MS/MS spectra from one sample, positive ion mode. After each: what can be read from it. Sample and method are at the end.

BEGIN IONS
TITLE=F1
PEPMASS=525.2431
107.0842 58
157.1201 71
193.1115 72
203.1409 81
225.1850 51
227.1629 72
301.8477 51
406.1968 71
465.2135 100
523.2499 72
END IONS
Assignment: Best ion formula, uncertain: C28H38NaO8+. A better scan would help confirm this. Eluted at 4.7 min.

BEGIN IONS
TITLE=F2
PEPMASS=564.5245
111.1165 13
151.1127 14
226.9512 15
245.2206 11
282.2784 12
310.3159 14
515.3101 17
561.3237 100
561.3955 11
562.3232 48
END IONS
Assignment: Fragments with one fitting formula: 111.1165 C8H15+. Eluted at 10.4 min.

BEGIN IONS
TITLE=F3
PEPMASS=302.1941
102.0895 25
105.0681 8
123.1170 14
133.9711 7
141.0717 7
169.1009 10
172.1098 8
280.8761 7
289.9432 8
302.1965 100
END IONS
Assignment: Best ion formula, uncertain: C15H28NO5+. A better scan would help confirm this. Eluted at 2.0 min.

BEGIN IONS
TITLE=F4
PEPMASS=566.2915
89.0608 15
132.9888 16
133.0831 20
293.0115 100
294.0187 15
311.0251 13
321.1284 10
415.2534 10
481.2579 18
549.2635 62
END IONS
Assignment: Neutral losses: NH3 to 549.2635. Ranked ion formulas (unconfirmed): C27H45NNaO10+ (score 0.16, explains 82%). Eluted at 2.7 min.

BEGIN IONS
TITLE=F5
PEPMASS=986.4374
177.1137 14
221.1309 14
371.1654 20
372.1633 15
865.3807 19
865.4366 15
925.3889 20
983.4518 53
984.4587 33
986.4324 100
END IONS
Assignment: No annotation. Eluted at 5.8 min.

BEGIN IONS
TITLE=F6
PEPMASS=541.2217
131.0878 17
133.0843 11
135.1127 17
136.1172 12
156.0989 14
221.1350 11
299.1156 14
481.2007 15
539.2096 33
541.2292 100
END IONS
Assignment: Neutral losses: C2H4O2 to 481.2007. Eluted at 4.6 min.

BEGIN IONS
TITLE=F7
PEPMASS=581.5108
247.2396 10
265.2523 26 C18H33O+
280.2572 10
281.2491 11
283.2549 30
284.2650 19
299.2593 100 C18H35O3+
324.3106 12
579.2506 20
579.8807 10
END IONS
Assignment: Best ion formula, uncertain: C36H69O5+. A better scan would help confirm this. Eluted at 9.5 min.

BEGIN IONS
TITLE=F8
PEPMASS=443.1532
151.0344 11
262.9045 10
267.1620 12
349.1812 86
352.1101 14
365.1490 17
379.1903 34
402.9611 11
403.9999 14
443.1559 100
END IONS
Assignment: Best ion formula, uncertain: C19H24N4NaO7+. This ion alone may not settle the call. Eluted at 2.2 min.

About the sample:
Organism or sample type: Homo sapiens
Instrument: maXis
Study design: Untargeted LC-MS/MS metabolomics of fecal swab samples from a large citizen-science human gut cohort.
Material: feces
Clinical group: healthy
Extract: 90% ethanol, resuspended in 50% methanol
Dataset: AmericanGut3K dataset
MassIVE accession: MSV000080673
